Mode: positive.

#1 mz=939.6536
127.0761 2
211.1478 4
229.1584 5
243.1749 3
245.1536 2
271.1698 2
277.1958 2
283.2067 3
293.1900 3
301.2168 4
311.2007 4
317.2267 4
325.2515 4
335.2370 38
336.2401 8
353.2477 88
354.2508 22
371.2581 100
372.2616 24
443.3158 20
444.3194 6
Tentative composition C56H91O11+. Another ion of the same compound would help confirm this. Estimated probability 0.82. Elutes at 13.0 min.
Assigned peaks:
- 301.2168 C20H29O2+
- 317.2267 C24H29+
- 335.2370 C24H31O+
- 353.2477 C24H33O2+
- 371.2581 C24H35O3+
- 443.3158 C28H43O4+

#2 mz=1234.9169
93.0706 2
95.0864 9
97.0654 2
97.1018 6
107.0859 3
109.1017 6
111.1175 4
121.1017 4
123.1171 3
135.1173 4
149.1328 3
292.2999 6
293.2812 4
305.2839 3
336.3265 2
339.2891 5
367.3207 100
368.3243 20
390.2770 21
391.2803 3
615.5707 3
By mass alone: 109.1017 C8H13+, 97.1018 C7H13+, 95.0864 C7H11+. Elutes at 13.0 min.

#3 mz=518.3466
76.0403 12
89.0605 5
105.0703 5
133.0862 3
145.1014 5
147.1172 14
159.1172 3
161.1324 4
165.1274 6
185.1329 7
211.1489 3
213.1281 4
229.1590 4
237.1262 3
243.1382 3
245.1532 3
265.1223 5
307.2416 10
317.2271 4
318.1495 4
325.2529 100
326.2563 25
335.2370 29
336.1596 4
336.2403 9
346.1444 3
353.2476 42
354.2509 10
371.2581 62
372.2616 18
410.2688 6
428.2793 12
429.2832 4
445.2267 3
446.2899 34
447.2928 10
Tentative composition C30H48NO6+. Another ion of the same compound would help confirm this. Estimated probability 0.68. Elutes at 13.0 min.
Assigned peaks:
- 76.0403 C2H6NO2+
- 105.0703 C8H9+
- 145.1014 C11H13+
- 147.1172 C11H15+
- 165.1274 C11H17O+
- 185.1329 C14H17+
- 213.1281 C15H17O+
- 229.1590 C16H21O+
- 265.1223 C18H17O2+
- 325.2529 C23H33O+
- 353.2476 C24H33O2+
- 371.2581 C24H35O3+
- 428.2793 C26H38NO4+ (loss of C4H10O2)
- 446.2899 C26H40NO5+ (loss of C4H8O)

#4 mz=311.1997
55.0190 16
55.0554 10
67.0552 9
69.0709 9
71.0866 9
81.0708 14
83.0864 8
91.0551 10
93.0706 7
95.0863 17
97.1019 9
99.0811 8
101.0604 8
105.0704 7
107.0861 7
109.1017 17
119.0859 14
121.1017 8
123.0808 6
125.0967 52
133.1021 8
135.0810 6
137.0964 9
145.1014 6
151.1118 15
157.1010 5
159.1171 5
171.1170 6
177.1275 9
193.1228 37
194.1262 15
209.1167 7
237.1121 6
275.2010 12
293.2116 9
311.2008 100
Tentative formulas, best first: C21H27O2+ (score 0.76, explains 69%). Assuming C21H27O2+: peaks explained: 193.1228 C12H17O2+, 177.1275 C12H17O+, 171.1170 C13H15+, 159.1171 C12H15+, 157.1010 C12H13+, 151.1118 C10H15O+, 145.1014 C11H13+, 137.0964 C9H13O+, 135.0810 C9H11O+, 133.1021 C10H13+, 125.0967 C8H13O+, 123.0808 C8H11O+, 121.1017 C9H13+, 119.0859 C9H11+, 109.1017 C8H13+, 107.0861 C8H11+, 105.0704 C8H9+, 101.0604 C5H9O2+, 99.0811 C6H11O+, 97.1019 C7H13+, 95.0863 C7H11+, 93.0706 C7H9+, 91.0551 C7H7+, 83.0864 C6H11+, 81.0708 C6H9+, 71.0866 C5H11+, 69.0709 C5H9+, 67.0552 C5H7+, 55.0554 C4H7+, 55.0190 C3H3O+. Elutes at 13.0 min.

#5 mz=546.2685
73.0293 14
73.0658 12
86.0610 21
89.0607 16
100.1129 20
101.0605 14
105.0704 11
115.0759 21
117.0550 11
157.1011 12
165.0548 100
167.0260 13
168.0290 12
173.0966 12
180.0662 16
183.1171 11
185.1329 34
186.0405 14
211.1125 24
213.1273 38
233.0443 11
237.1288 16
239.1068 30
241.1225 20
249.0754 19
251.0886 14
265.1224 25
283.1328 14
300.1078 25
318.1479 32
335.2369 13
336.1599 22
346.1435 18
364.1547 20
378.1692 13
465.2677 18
Likely formula C29H39NO9 ([M+H]+, ion C29H40NO9+). Estimated probability 0.85. Elutes at 13.0 min.
Assigned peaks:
- 73.0293 C3H5O2+
- 73.0658 C4H9O+
- 86.0610 C4H8NO+
- 89.0607 C4H9O2+
- 100.1129 C6H14N+
- 101.0605 C5H9O2+
- 105.0704 C8H9+
- 115.0759 C6H11O2+
- 117.0550 C5H9O3+
- 157.1011 C12H13+
- 165.0548 C9H9O3+
- 168.0290 C7H6NO4+
- 173.0966 C12H13O+
- 180.0662 C9H10NO3+
- 183.1171 C14H15+
- 185.1329 C14H17+
- 186.0405 C7H8NO5+
- 211.1125 C15H15O+
- 213.1273 C15H17O+
- 233.0443 C12H9O5+
- 237.1288 C17H17O+
- 239.1068 C16H15O2+
- 241.1225 C16H17O2+
- 265.1224 C18H17O2+
- 283.1328 C18H19O3+
- 300.1078 C13H18NO7+
- 318.1479 C18H22O5+•
- 335.2369 C24H31O+
- 336.1599 C21H22NO3+
- 346.1435 C19H22O6+•
- 378.1692 C20H26O7+•

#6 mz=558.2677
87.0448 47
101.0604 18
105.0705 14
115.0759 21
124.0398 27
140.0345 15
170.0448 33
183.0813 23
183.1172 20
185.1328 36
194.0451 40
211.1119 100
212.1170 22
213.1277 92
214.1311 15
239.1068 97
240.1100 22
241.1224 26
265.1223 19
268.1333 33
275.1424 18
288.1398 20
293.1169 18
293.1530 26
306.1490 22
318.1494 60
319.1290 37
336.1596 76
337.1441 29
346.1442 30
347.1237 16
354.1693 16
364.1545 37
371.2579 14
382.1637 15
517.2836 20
By mass alone: 140.0345 C6H6NO3+, 124.0398 C6H6NO2+, 115.0759 C6H11O2+, 105.0705 C8H9+, 101.0604 C5H9O2+, 87.0448 C4H7O2+. Elutes at 13.0 min.

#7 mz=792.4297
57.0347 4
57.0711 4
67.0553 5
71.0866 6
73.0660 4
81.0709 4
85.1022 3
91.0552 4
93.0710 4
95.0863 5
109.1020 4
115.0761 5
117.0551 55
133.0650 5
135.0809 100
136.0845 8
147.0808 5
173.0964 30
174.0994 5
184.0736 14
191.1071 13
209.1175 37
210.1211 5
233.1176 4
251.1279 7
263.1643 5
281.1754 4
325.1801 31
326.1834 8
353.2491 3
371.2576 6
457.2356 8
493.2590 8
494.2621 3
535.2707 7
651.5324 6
By mass alone: 135.0809 C9H11O+, 117.0551 C5H9O3+. Elutes at 13.0 min.

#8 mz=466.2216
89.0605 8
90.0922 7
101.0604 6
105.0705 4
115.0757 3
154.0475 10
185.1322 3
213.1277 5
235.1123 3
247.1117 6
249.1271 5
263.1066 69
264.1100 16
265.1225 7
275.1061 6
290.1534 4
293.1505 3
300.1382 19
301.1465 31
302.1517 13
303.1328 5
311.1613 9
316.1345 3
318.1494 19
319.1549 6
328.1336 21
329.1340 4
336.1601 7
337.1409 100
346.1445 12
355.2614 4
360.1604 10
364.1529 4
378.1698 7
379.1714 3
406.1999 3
Tentative composition C27H32NO6+. Another ion of the same compound would help confirm this. Estimated probability 0.51. Elutes at 13.0 min.
Assigned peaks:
- 90.0922 C4H12NO+
- 101.0604 C5H9O2+
- 105.0705 C8H9+
- 213.1277 C15H17O+
- 247.1117 C18H15O+
- 263.1066 C18H15O2+
- 265.1225 C18H17O2+
- 300.1382 C21H18NO+
- 301.1465 C21H19NO+•
- 318.1494 C21H20NO2+
- 336.1601 C21H22NO3+
- 346.1445 C22H20NO3+
- 360.1604 C23H22NO3+
- 378.1698 C23H24NO4+ (loss of C4H8O2)

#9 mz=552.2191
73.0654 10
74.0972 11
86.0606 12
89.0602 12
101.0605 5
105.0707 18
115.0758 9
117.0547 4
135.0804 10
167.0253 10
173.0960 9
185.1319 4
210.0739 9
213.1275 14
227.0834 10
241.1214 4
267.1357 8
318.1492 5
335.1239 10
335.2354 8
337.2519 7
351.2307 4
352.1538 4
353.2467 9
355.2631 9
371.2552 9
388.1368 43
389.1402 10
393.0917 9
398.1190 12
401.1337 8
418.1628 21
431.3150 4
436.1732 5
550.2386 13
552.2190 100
By mass alone: 117.0547 C5H9O3+, 115.0758 C6H11O2+, 105.0707 C8H9+, 101.0605 C5H9O2+, 89.0602 C4H9O2+, 86.0606 C4H8NO+, 74.0972 C4H12N+, 73.0654 C4H9O+. Commonly read as 89.0602 (polyethylene glycol unit), though other structures fit. Elutes at 13.0 min.

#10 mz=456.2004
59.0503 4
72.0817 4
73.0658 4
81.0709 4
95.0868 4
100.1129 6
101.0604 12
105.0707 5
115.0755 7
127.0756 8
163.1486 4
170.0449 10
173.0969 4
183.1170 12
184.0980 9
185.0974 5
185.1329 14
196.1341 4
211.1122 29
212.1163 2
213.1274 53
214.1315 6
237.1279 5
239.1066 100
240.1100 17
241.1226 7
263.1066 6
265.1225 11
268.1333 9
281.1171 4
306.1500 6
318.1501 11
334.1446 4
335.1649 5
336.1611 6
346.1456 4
Tentative composition C25H30NO7+. Estimated probability 0.53. Elutes at 13.0 min.
Assigned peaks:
- 73.0658 C4H9O+
- 95.0868 C7H11+
- 100.1129 C6H14N+
- 101.0604 C5H9O2+
- 105.0707 C8H9+
- 115.0755 C6H11O2+
- 127.0756 C7H11O2+
- 170.0449 C7H8NO4+
- 183.1170 C14H15+
- 184.0980 C9H14NO3+
- 185.0974 C13H13O+
- 185.1329 C14H17+
- 196.1341 C11H18NO2+
- 211.1122 C15H15O+
- 213.1274 C15H17O+
- 237.1279 C17H17O+
- 239.1066 C16H15O2+
- 241.1226 C16H17O2+
- 263.1066 C18H15O2+
- 265.1225 C18H17O2+
- 268.1333 C17H18NO2+
- 306.1500 C20H20NO2+
- 318.1501 C21H20NO2+
- 334.1446 C21H20NO3+
- 335.1649 C22H23O3+
- 336.1611 C21H22NO3+
- 346.1456 C22H20NO3+

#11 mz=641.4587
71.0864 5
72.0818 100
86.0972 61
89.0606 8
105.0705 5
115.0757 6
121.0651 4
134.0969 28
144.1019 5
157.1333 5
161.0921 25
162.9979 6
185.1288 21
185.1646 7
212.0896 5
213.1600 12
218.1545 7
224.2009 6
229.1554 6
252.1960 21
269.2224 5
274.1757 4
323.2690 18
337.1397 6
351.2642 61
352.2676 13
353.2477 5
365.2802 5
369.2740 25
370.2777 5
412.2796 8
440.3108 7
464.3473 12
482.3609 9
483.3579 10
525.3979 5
Likely formula C32H57N5O7 ([M+NH4]+, ion C32H61N6O7+). Estimated probability 0.93. Elutes at 13.0 min.
Assigned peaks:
- 71.0864 C5H11+
- 72.0818 C4H10N+
- 86.0972 C5H12N+
- 105.0705 C8H9+
- 115.0757 C6H11O2+
- 121.0651 C8H9O+
- 134.0969 C9H12N+
- 144.1019 C7H14NO2+
- 157.1333 C8H17N2O+
- 161.0921 C6H13N2O3+
- 185.1288 C9H17N2O2+
- 213.1600 C11H21N2O2+
- 218.1545 C14H20NO+
- 224.2009 C14H26NO+
- 229.1554 C11H21N2O3+
- 252.1960 C15H26NO2+
- 269.2224 C15H29N2O2+
- 323.2690 C17H33N5O+•
- 337.1397 C16H21N2O6+
- 365.2802 C21H37N2O3+
- 369.2740 C18H35N5O3+•
- 412.2796 C16H38N5O7+
- 440.3108 C18H42N5O7+
- 482.3609 C26H48N3O5+
- 525.3979 C23H53N6O7+
Possible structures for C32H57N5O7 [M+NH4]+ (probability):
- emericellamide F, CCCCCCCCC(C)C1CC(=O)NCC(=O)NC(C(C)C)C(=O)NC(CC(C)C)C(=O)NC(C)C(=O)NC(C)C(=O)O1: 7%
- emericellamide E, CCCCCCCCCC1OC(=O)C(C)NC(=O)C(C)NC(=O)C(CC(C)C)NC(=O)C(C(C)C)NC(=O)CNC(=O)C1C: 3%
- other: 90%

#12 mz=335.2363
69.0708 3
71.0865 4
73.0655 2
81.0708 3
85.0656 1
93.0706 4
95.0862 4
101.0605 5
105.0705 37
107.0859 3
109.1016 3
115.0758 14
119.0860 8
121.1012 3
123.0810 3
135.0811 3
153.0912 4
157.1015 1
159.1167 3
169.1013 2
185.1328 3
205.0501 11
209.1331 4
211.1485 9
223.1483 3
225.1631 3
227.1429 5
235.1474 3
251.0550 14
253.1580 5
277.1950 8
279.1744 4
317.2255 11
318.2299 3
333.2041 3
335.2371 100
Tentative composition C24H31O+. May be an in-source fragment. Estimated probability 0.67. Elutes at 13.0 min.
Assigned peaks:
- 69.0708 C5H9+
- 71.0865 C5H11+
- 73.0655 C4H9O+
- 81.0708 C6H9+
- 93.0706 C7H9+
- 95.0862 C7H11+
- 105.0705 C8H9+
- 107.0859 C8H11+
- 109.1016 C8H13+
- 119.0860 C9H11+
- 121.1012 C9H13+
- 123.0810 C8H11O+
- 135.0811 C9H11O+
- 159.1167 C12H15+
- 169.1013 C13H13+
- 185.1328 C14H17+
- 209.1331 C16H17+
- 211.1485 C16H19+
- 223.1483 C17H19+
- 227.1429 C16H19O+
- 277.1950 C21H25+ (loss of C3H6O)
- 279.1744 C20H23O+ (loss of C4H8)
- 335.2371 C24H31O+ precursor

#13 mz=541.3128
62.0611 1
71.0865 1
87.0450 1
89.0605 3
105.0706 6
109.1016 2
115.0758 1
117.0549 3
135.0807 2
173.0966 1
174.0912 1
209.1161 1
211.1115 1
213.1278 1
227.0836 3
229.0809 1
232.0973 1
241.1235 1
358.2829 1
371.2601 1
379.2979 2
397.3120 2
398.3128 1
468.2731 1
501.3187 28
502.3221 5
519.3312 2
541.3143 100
Likely formula C30H46O7 ([M+Na]+, ion C30H46NaO7+). Estimated probability 0.79. Elutes at 13.1 min.
Assigned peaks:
- 105.0706 C8H9+
- 109.1016 C8H13+
- 115.0758 C6H11O2+
- 117.0549 C5H9O3+
- 135.0807 C9H11O+
- 173.0966 C12H13O+
- 213.1278 C15H17O+
- 241.1235 C16H17O2+
- 379.2979 C25H40NaO+
- 397.3120 C27H41O2+
- 541.3143 C30H46NaO7+ precursor
Possible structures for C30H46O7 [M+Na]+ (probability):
- Cucurbitacin F, CC(C)(O)C=CC(=O)C(C)(O)C1C(O)CC2(C)C3CC=C4C(CC(O)C(O)C4(C)C)C3(C)C(=O)CC12C: 16%
- Somalin, COC1CC(OC2CCC3(C)C(CCC4C3CCC3(C)C(C5=CC(=O)OC5)CCC43O)C2)OC(C)C1O: 3%
- other: 81%

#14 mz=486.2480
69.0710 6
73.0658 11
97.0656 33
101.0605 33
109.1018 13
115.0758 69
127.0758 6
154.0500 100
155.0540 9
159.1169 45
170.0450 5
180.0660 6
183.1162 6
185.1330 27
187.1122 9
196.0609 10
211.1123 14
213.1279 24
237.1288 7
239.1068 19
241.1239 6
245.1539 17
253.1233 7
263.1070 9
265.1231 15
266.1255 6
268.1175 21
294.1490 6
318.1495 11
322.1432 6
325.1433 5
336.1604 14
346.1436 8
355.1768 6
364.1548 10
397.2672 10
Likely formula C27H35NO7 ([M+H]+, ion C27H36NO7+). Estimated probability 0.77. Elutes at 13.1 min.
Assigned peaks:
- 69.0710 C5H9+
- 73.0658 C4H9O+
- 97.0656 C6H9O+
- 101.0605 C5H9O2+
- 109.1018 C8H13+
- 115.0758 C6H11O2+
- 127.0758 C7H11O2+
- 154.0500 C7H8NO3+
- 159.1169 C12H15+
- 170.0450 C7H8NO4+
- 180.0660 C9H10NO3+
- 185.1330 C14H17+
- 187.1122 C13H15O+
- 196.0609 C9H10NO4+
- 211.1123 C15H15O+
- 213.1279 C15H17O+
- 237.1288 C17H17O+
- 239.1068 C16H15O2+
- 241.1239 C16H17O2+
- 245.1539 C16H21O2+
- 253.1233 C17H17O2+
- 263.1070 C18H15O2+
- 265.1231 C18H17O2+
- 294.1490 C19H20NO2+
- 325.1433 C20H21O4+
- 336.1604 C21H22NO3+
- 355.1768 C18H27O7+

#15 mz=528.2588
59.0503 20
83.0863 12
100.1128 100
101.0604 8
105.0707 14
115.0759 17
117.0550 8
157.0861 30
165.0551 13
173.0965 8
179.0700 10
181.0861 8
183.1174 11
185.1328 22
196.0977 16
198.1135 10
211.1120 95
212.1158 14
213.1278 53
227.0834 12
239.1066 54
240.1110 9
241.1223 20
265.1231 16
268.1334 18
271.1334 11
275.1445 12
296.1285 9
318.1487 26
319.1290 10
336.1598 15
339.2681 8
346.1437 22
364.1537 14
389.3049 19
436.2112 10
Tentative composition C29H38NO8+. Another ion of the same compound would help confirm this. Estimated probability 0.80. Elutes at 13.1 min.
Assigned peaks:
- 59.0503 C3H7O+
- 83.0863 C6H11+
- 100.1128 C6H14N+
- 101.0604 C5H9O2+
- 105.0707 C8H9+
- 115.0759 C6H11O2+
- 117.0550 C5H9O3+
- 157.0861 C8H13O3+
- 165.0551 C9H9O3+
- 173.0965 C12H13O+
- 179.0700 C10H11O3+
- 181.0861 C10H13O3+
- 183.1174 C14H15+
- 185.1328 C14H17+
- 196.0977 C10H14NO3+
- 198.1135 C10H16NO3+
- 211.1120 C15H15O+
- 213.1278 C15H17O+
- 239.1066 C16H15O2+
- 241.1223 C16H17O2+
- 265.1231 C18H17O2+
- 268.1334 C17H18NO2+
- 271.1334 C17H19O3+
- 275.1445 C20H19O+
- 296.1285 C18H18NO3+
- 318.1487 C21H20NO2+
- 336.1598 C21H22NO3+
- 339.2681 C24H35O+
- 346.1437 C19H22O6+•
- 364.1537 C19H24O7+•

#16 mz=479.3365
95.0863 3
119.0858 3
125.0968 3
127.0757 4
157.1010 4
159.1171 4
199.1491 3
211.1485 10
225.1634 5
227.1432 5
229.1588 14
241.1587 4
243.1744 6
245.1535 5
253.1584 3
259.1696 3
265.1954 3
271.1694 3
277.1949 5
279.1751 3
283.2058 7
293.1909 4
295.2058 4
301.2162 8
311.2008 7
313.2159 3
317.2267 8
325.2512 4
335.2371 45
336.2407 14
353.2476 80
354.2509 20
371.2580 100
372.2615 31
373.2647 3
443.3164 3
Likely formula C28H46O6 ([M+H]+, ion C28H47O6+). Some main peaks are unassigned, so the spectrum may be mixed. Elutes at 13.1 min.

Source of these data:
Species: Fusarium fujikuroi
Instrument: Q Exactive
This injection: medium: low-nitrogen ICI medium (6 mM NH4NO3); treatment: conditioned medium of R. solanacearum ΔrmyA mutant (no ralsolamycin); material: culture extract
Project: Fusarium
